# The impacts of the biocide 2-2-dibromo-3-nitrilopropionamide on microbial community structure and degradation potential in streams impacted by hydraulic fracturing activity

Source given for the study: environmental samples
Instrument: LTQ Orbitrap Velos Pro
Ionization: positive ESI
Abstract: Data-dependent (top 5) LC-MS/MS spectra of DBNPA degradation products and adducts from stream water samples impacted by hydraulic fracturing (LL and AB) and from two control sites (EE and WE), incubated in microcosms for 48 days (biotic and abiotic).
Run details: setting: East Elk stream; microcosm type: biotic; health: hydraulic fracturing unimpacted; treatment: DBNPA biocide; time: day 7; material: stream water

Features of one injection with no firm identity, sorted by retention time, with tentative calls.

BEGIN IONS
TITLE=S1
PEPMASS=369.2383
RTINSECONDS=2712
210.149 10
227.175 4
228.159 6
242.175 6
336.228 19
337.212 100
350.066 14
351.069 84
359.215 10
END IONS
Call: Tentative composition C19H33N2O5+. Some main peaks are unassigned, so the spectrum may be mixed.

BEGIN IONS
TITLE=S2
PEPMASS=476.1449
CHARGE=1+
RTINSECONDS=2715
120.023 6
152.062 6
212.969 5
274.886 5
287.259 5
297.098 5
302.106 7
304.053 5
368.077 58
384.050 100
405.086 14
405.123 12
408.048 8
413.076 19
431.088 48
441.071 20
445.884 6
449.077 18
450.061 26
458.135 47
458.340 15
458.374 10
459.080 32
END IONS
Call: Likely metal adduct ion.

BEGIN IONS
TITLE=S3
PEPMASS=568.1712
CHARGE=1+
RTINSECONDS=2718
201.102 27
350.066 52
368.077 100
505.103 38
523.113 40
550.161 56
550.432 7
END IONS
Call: Tentative formulas, best first: C31H26N3O8+ 0.29; C26H31N3NaO8S+ 0.08. Mass differences fit H2O to 550.161, C2H7N to 523.113.

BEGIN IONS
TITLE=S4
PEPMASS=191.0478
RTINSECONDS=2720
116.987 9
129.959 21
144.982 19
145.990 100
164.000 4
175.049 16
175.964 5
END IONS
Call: Likely metal adduct ion.

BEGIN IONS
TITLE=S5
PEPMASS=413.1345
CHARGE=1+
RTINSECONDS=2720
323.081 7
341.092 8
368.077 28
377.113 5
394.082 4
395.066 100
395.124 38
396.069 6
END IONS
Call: Mass differences fit H2O to 395.124, C2H7N to 368.077.

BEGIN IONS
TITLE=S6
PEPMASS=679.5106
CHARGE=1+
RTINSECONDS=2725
209.166 8
210.150 4
226.193 4
309.256 3 C23H33+
326.283 9 C23H36N+
336.231 16
337.215 4
337.232 3
417.326 3
435.336 31 C26H45NO4+•
436.321 8 C26H44O5+•
436.339 8
452.363 19
453.346 6 C24H45N4O4+
453.367 5
552.452 3
561.417 3
562.400 10
563.404 4
569.479 5
643.496 9
644.499 4
661.506 62
662.510 35 C36H66N6O5+•
663.513 6
679.516 100 C36H67N6O6+ (precursor)
END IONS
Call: Likely formula C36H66N6O6 ([M+H]+, ion C36H67N6O6+).
Structure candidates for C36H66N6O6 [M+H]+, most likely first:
0.17 O=C1CCCCC(=O)NCCCCCCNC(=O)CCCCC(=O)NCCCCCCNC(=O)CCCCC(=O)NCCCCCCN1
0.83 not listed

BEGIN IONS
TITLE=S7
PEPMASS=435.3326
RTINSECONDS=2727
209.165 29 C12H21N2O+
210.149 19 C12H20NO2+
226.191 46 C12H24N3O+
228.159 6 C12H22NO3+
335.244 8 C18H31N4O2+
336.228 100 C18H30N3O3+ loss of C6H13N
417.322 38 C24H41N4O2+ loss of H2O
END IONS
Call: Tentative composition C24H43N4O3+. May be an in-source fragment.

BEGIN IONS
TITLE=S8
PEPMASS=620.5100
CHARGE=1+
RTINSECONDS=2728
209.165 17 C12H21N2O+
210.149 9 C12H20NO2+
226.191 5 C12H24N3O+
260.201 4 C17H26NO+
278.212 9 C17H28NO2+
336.228 16 C18H30N3O3+
337.212 5 C18H29N2O4+
343.307 46 C18H39N4O2+
376.332 10 C23H42N3O+
377.316 7 C23H41N2O2+
394.343 56 C23H44N3O2+
435.333 22 C24H43N4O3+
453.344 42 C24H45N4O4+
504.380 11 C29H50N3O4+
602.501 100 C35H64N5O3+ loss of H2O
620.510 17 C35H66N5O4+ (precursor)
END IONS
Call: Tentative composition C35H66N5O4+.

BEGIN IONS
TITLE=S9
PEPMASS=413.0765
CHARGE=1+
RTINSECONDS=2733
323.082 7 C21H11N2O2+ loss of C2H2O4
341.092 7 C21H13N2O3+ loss of C2O3
368.077 10
395.066 100
395.125 12
413.077 52 C23H13N2O6+ (precursor)
END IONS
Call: Likely formula C23H12N2O6 ([M+H]+, ion C23H13N2O6+).

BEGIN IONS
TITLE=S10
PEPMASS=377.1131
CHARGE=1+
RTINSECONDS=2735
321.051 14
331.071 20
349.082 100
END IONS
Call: Tentative formulas, best first: C21H17N2O5+ 0.44. Mass differences fit C2H4 to 349.082, C2H6O to 331.071, C4H8 to 321.051.

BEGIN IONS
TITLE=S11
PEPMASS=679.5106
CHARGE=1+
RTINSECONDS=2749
209.167 9
210.151 5
226.193 4
309.256 3 C23H33+
326.283 9 C23H36N+
335.247 2 C23H31N2+
336.231 18
337.215 4
337.233 3
417.326 3
435.337 33 C26H45NO4+•
436.322 8
436.340 9
437.323 2
452.363 20
453.346 6 C24H45N4O4+
453.368 5
471.358 3 C29H47N2O3+
552.452 3
561.417 3
562.400 10
563.404 4
569.479 5
643.496 9
644.500 5
661.507 54
662.510 31 C36H66N6O5+•
663.513 5
679.516 100 C36H67N6O6+ (precursor)
END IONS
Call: Likely formula C36H66N6O6 ([M+H]+, ion C36H67N6O6+).
Structure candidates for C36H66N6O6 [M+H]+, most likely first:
0.17 O=C1CCCCC(=O)NCCCCCCNC(=O)CCCCC(=O)NCCCCCCNC(=O)CCCCC(=O)NCCCCCCN1
0.83 not listed

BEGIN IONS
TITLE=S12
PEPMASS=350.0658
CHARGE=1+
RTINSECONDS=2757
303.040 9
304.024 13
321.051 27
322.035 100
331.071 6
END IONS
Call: Tentative composition C19H12NO6+. May be an in-source fragment.

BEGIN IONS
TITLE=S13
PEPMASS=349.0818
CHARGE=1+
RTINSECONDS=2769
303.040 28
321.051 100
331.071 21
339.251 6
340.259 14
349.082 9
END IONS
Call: Tentative formulas, best first: C19H13N2O5+ 0.53; C17H18O6P+ 0.16. The first would be C19H12N2O5 as [M+H]+. Under C19H13N2O5+: fragment formulas: 331.071 C19H11N2O4+, 321.051 C17H9N2O5+. Mass differences fit H2O to 331.071, C2H4 to 321.051, C2H6O to 303.040.

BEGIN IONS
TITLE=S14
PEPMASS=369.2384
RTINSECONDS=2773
210.149 10 C12H20NO2+
228.160 5 C12H22NO3+
242.175 6 C13H24NO3+
337.212 100 C18H29N2O4+ loss of CH4O
350.066 23
351.069 80
359.215 9
359.716 4
END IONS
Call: Tentative composition C19H33N2O5+.

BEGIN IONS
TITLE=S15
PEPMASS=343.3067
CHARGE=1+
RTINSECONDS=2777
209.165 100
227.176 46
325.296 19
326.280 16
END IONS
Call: Ion formula C18H39N4O2+; adduct and structure open. Some main peaks are unassigned, so the spectrum may be mixed.

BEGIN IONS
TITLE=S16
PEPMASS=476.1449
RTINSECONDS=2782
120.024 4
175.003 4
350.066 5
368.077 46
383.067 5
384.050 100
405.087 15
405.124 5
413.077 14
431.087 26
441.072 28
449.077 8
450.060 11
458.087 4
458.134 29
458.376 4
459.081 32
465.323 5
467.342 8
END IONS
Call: Likely metal adduct ion.
